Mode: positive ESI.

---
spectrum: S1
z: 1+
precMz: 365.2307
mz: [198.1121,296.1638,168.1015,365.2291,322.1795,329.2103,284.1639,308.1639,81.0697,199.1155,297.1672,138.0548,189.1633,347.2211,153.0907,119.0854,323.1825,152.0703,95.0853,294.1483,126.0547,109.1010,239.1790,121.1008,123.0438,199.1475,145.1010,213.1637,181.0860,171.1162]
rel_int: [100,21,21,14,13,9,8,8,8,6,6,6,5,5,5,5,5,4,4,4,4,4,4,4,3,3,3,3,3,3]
The ion is C21H33O5+. This scan alone may not settle the call. Much of the strong signal is not assigned to this ion. Retention 8.4 min.

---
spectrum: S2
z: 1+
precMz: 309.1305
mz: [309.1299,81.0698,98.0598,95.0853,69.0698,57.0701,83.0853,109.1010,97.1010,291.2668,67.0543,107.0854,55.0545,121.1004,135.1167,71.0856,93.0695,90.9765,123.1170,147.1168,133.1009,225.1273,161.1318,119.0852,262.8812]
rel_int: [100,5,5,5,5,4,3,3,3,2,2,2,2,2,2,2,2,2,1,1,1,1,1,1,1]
ann: ["C14H22NaO6+ (precursor)","C6H9+",null,"C7H11+","C5H9+","C4H9+","C6H11+","C8H13+","C7H13+",null,"C5H7+","C8H11+","C4H7+",null,"C10H15+","C5H11+","C7H9+",null,"C9H15+","C11H15+","C10H13+",null,"C12H17+","C9H11+",null]
C14H22NaO6+; most likely C14H22O6 as [M+Na]+. No structure assigned. (p = 0.71). Retention 8.4 min.

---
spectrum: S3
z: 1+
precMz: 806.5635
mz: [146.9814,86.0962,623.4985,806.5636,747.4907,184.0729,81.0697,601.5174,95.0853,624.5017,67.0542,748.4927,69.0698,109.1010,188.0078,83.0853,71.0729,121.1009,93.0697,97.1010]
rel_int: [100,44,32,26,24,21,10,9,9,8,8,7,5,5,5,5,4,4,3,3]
ann: ["C2H5NaO4P+","C5H12N+",null,"C44H82NNaO8P+ (precursor)","C41H73NaO8P+ (loss of C3H9N)",null,"C6H9+",null,"C7H11+",null,"C5H7+",null,"C5H9+","C8H13+","C4H8NNaO4P+","C6H11+",null,null,null,null]
C44H82NNaO8P+; most likely C44H82NO8P as [M+Na]+. No structure assigned. Likely class: Glycerophospholipids. (p = 0.84). Retention 8.4 min.

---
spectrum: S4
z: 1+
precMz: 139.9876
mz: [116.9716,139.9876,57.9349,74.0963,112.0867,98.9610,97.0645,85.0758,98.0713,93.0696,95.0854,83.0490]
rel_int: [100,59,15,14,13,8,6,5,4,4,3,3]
Unassigned. Retention 8.4 min.

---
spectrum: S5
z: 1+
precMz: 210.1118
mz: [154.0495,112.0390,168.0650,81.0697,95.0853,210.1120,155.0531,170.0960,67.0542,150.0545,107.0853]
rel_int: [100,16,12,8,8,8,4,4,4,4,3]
ann: ["C7H8NO3+ (loss of C4H8)","C5H6NO2+ (loss of C6H10O)","C8H10NO3+ (loss of C3H6)","C6H9+","C7H11+","C11H16NO3+ (precursor)",null,null,null,null,null]
C11H16NO3+; most likely C11H15NO3 as [M+H]+. No structure assigned. (p = 0.85). Retention 8.4 min.

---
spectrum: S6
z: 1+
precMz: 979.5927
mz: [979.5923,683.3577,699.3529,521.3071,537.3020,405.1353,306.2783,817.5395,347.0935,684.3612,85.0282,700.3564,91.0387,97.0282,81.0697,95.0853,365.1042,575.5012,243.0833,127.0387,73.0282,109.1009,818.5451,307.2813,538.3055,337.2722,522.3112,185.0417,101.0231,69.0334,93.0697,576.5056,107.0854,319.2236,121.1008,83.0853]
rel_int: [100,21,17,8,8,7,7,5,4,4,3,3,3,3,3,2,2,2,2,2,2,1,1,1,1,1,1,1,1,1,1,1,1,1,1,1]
Neutral losses: C6H10O5 to 817.5395. Low-mass fragments fit 127.0387 C6H7O3+, 109.1009 C8H13+, 97.0282 C5H5O2+, 95.0853 C7H11+, 91.0387 C3H7O3+, 85.0282 C4H5O2+, 81.0697 C6H9+, 73.0282 C3H5O2+. Retention 8.4 min.

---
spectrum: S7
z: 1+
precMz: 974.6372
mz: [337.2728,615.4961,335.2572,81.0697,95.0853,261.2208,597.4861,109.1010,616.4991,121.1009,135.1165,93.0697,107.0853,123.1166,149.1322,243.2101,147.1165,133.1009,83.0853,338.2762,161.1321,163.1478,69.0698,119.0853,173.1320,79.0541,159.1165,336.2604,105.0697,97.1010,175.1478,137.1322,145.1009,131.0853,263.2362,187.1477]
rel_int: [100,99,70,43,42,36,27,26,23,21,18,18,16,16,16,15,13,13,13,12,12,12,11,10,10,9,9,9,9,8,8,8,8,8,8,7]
Low-mass fragments fit 173.1320 C13H17+, 163.1478 C12H19+, 161.1321 C12H17+, 159.1165 C12H15+, 149.1322 C11H17+, 147.1165 C11H15+, 145.1009 C11H13+, 137.1322 C10H17+, 135.1165 C10H15+, 133.1009 C10H13+, 131.0853 C10H11+, 123.1166 C9H15+, 119.0853 C9H11+, 109.1010 C8H13+, 107.0853 C8H11+, 105.0697 C8H9+, 97.1010 C7H13+, 95.0853 C7H11+, 93.0697 C7H9+, 83.0853 C6H11+, 81.0697 C6H9+, 79.0541 C6H7+, 69.0698 C5H9+. Retention 8.4 min.

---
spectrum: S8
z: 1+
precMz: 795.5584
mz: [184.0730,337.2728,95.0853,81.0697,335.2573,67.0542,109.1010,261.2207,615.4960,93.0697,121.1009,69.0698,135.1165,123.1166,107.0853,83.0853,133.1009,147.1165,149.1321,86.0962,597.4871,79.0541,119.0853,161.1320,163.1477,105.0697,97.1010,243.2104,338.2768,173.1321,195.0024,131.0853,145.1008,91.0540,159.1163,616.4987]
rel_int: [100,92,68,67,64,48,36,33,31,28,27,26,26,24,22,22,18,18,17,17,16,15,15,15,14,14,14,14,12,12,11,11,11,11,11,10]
Neutral losses: C6H12O6 to 615.4960. Low-mass fragments fit 173.1321 C13H17+, 163.1477 C12H19+, 161.1320 C12H17+, 159.1163 C12H15+, 149.1321 C11H17+, 147.1165 C11H15+, 145.1008 C11H13+, 135.1165 C10H15+, 133.1009 C10H13+, 131.0853 C10H11+, 123.1166 C9H15+, 119.0853 C9H11+, 109.1010 C8H13+, 107.0853 C8H11+, 105.0697 C8H9+, 97.1010 C7H13+, 95.0853 C7H11+, 93.0697 C7H9+, 91.0540 C7H7+, 86.0962 C5H12N+, 83.0853 C6H11+, 81.0697 C6H9+, 79.0541 C6H7+, 69.0698 C5H9+, 67.0542 C5H7+. Retention 8.4 min.

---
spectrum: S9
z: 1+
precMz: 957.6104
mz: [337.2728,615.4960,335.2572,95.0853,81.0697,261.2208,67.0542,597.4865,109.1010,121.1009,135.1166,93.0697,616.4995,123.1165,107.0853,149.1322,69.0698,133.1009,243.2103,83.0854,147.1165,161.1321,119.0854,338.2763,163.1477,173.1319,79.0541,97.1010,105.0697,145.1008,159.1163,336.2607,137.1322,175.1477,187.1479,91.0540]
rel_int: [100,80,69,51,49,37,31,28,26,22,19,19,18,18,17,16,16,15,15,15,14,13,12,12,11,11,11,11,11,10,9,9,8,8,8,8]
Low-mass fragments fit 173.1319 C13H17+, 163.1477 C12H19+, 161.1321 C12H17+, 159.1163 C12H15+, 149.1322 C11H17+, 147.1165 C11H15+, 145.1008 C11H13+, 137.1322 C10H17+, 135.1166 C10H15+, 133.1009 C10H13+, 123.1165 C9H15+, 119.0854 C9H11+, 109.1010 C8H13+, 107.0853 C8H11+, 105.0697 C8H9+, 97.1010 C7H13+, 95.0853 C7H11+, 93.0697 C7H9+, 91.0540 C7H7+, 83.0854 C6H11+, 81.0697 C6H9+, 79.0541 C6H7+, 69.0698 C5H9+, 67.0542 C5H7+. Retention 8.4 min.

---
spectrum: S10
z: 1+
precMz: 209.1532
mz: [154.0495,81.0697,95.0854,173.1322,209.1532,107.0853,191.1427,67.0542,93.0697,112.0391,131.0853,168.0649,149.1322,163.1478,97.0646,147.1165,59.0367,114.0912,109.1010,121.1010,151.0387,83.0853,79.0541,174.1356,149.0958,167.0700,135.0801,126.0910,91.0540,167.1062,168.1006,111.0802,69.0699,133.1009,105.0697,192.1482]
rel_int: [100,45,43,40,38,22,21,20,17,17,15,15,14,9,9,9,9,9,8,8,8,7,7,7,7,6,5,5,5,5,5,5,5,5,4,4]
ann: [null,"C6H9+","C7H11+","C13H17+ (loss of 2 H2O)","C13H21O2+ (precursor)","C8H11+","C13H19O+ (loss of H2O)","C5H7+","C7H9+",null,"C10H11+ (loss of C3H10O2)",null,"C11H17+ (loss of C2H4O2)","C12H19+ (loss of CH2O2)","C6H9O+","C11H15+ (loss of C2H6O2)",null,null,"C8H13+",null,null,"C6H11+","C6H7+",null,"C10H13O+ (loss of C3H8O)",null,"C9H11O+ (loss of C4H10O)",null,"C7H7+","C10H15O2+ (loss of C3H6)",null,"C7H11O+ (loss of C6H10O)","C5H9+","C10H13+ (loss of C3H8O2)","C8H9+",null]
The ion is C13H21O2+. (p = 0.99). Retention 8.5 min.

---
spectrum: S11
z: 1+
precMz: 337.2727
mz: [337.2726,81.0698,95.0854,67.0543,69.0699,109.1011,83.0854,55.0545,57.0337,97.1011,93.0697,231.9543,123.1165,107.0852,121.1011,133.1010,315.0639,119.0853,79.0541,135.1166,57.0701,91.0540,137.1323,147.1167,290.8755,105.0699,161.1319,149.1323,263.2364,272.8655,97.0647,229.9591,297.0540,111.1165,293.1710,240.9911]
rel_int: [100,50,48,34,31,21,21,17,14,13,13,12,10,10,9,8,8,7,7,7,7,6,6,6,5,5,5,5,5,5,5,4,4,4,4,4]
ann: ["C21H37O3+ (precursor)","C6H9+","C7H11+","C5H7+","C5H9+","C8H13+","C6H11+","C4H7+","C3H5O+","C7H13+","C7H9+",null,"C9H15+","C8H11+",null,"C10H13+",null,"C9H11+","C6H7+","C10H15+","C4H9+","C7H7+","C10H17+","C11H15+",null,"C8H9+","C12H17+","C11H17+","C18H31O+ (loss of C3H6O2)",null,"C6H9O+",null,null,"C8H15+",null,null]
A weak lead: MG 18:2, C21H38O4, [M+H-H2O]+. (p = 0.69). Retention 8.5 min.

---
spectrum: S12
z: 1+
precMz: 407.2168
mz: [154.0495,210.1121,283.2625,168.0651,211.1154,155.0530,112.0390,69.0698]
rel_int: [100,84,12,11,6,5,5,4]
Ranked ion formulas (unconfirmed): C21H31N2O6+, score 0.48. Low-mass fragments fit 168.0651 C8H10NO3+, 154.0495 C7H8NO3+. Retention 8.5 min.

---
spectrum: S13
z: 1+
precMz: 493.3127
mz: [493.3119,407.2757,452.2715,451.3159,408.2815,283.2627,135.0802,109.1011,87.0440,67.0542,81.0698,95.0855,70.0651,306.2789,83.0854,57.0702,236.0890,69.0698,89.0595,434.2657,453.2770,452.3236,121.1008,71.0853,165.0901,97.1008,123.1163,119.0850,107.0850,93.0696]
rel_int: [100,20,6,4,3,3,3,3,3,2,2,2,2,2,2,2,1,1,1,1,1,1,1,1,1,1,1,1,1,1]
Low-mass fragments fit 135.0802 C9H11O+, 109.1011 C8H13+, 95.0855 C7H11+, 89.0595 C4H9O2+, 87.0440 C4H7O2+, 83.0854 C6H11+, 81.0698 C6H9+, 71.0853 C5H11+, 70.0651 C4H8N+, 69.0698 C5H9+, 67.0542 C5H7+, 57.0702 C4H9+. Retention 8.5 min.

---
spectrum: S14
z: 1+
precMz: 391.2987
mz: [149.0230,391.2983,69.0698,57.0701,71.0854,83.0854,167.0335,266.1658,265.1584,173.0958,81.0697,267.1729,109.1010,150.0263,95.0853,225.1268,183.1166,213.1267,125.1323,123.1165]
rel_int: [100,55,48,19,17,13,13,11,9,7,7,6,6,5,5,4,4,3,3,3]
Best ion formula, uncertain: C28H39O+. May be an in-source fragment. Retention 8.5 min.

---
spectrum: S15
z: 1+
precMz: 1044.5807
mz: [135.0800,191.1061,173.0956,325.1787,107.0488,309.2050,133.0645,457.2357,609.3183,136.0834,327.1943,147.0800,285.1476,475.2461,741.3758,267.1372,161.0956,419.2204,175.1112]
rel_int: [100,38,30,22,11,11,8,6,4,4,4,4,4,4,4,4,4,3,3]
ann: ["C9H11O+","C12H15O2+","C12H13O+","C21H25O3+","C7H7O+","C18H29O4+","C9H9O+","C30H33O4+","C39H45O6+",null,"C21H27O3+","C10H11O+",null,null,null,null,null,null,null]
C63H82NO12+; most likely C63H78O12 as [M+NH4]+. No structure assigned. (p = 0.77). Retention 8.5 min.

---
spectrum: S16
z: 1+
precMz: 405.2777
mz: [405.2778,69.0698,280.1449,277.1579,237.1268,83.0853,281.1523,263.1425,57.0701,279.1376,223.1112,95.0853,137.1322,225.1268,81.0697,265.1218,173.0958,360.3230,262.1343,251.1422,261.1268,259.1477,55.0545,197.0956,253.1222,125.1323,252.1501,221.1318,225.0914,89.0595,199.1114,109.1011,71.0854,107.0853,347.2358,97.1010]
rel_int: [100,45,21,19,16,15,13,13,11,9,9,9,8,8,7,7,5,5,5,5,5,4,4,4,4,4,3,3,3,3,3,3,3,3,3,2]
ann: ["C28H37O2+ (precursor)","C5H9+","C19H20O2+•","C20H21O+","C17H17O+","C6H11+","C19H21O2+","C19H19O+","C4H9+","C19H19O2+","C16H15O+","C7H11+","C10H17+","C16H17O+","C6H9+","C18H17O2+","C12H13O+",null,"C19H18O+•","C18H19O+","C19H17O+","C20H19+","C4H7+","C14H13O+","C17H17O2+","C9H17+",null,"C17H17+","C15H13O2+",null,"C14H15O+","C8H13+","C5H11+","C8H11+","C25H31O+ (loss of C3H6O)","C7H13+"]
Best ion formula, uncertain: C28H37O2+. (p = 0.55). Retention 8.6 min.

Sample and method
Source: Alternaria
Acquired on: Q Exactive
Preparation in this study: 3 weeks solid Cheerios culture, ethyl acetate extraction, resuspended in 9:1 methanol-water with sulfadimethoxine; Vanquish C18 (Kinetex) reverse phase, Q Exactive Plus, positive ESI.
Run details: time: 3 weeks; material: fungal culture extract; method: C18 reverse phase, positive ESI, Q Exactive; extract: ethyl acetate
Data set: Chemical and Genetic Fungal Diversity
Repository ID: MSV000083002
